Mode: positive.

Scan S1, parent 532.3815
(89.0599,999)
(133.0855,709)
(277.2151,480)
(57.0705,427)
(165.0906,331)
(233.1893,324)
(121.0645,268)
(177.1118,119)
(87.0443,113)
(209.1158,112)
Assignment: [M+NH4]+ of C28H50O8, probably CC(C)(C)CC(C)(C)c1ccc(OCCOCCOCCOCCOCCOCCOCCO)cc1. Likely class: Benzene and substituted derivatives. Retention 20.4 min.
Possible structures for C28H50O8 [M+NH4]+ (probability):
- CC(C)(C)CC(C)(C)c1ccc(OCCOCCOCCOCCOCCOCCOCCO)cc1 (78%)
- something else (22%)
Fragment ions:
- 277.2151: C18H29O2+
- 233.1893: C16H25O+
- 165.0906: C10H13O2+
- 121.0645: C8H9O+
- 87.0443: C4H7O2+
- 57.0705: C4H9+

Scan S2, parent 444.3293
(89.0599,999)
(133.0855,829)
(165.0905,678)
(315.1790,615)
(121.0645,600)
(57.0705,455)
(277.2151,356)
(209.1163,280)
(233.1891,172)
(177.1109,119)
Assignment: [M+NH4]+ of C24H42O6, probably CC(C)(C)CC(C)(C)c1ccc(OCCOCCOCCOCCOCCO)cc1. Likely class: Benzene and substituted derivatives. Retention 20.4 min.
Possible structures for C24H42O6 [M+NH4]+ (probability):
- CC(C)(C)CC(C)(C)c1ccc(OCCOCCOCCOCCOCCO)cc1 (77%)
- something else (23%)
Fragment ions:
- 315.1790: C16H27O6+
- 233.1891: C16H25O+
- 209.1163: C12H17O3+
- 165.0905: C10H13O2+
- 121.0645: C8H9O+
- 57.0705: C4H9+

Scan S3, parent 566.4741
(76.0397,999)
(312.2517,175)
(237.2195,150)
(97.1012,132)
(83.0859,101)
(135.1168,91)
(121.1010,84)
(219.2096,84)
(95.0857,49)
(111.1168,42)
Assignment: [M+H]+ of C34H63NO5; a weak lead is 2-[8-[(Z)-hexadec-9-enoyl]oxyhexadecanoylamino]acetic acid, CCCCCCC=CCCCCCCCC(=O)OC(CCCCCCCC)CCCCCCC(=O)NCC(=O)O or something close to it. Likely class: Carboxylic acids and derivatives. Retention 20.4 min.
Possible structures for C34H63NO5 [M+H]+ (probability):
- 2-[8-[(Z)-hexadec-9-enoyl]oxyhexadecanoylamino]acetic acid, CCCCCCC=CCCCCCCCC(=O)OC(CCCCCCCC)CCCCCCC(=O)NCC(=O)O (24%)
- CCCCCCC=CCCCCCCCC(=O)OC(CCCCCCC)CCCCCCCC(=O)NCC(=O)O (in silico) (4%)
- CCCCCC=CCCCCCCCC(=O)OC(CCCCCCCC)CCCCCCCC(=O)NCC(=O)O (3%)
- something else (69%)
Fragment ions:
- 312.2517: C18H34NO3+
- 219.2096: C16H27+
- 135.1168: C10H15+
- 121.1010: C9H13+
- 111.1168: C8H15+
- 97.1012: C7H13+
- 95.0857: C7H11+
- 83.0859: C6H11+
- 76.0397: C2H6NO2+

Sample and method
Source: Vibrio lentus
Acquired on: Q Exactive Plus
Preparation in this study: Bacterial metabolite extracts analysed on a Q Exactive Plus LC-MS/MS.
Material: bacterial metabolite extract
Setting: Wadden Sea isolate
Dataset: microbeMASST submission MPI Bremen
Keywords: Bacteria, Metabolite extract
Accession: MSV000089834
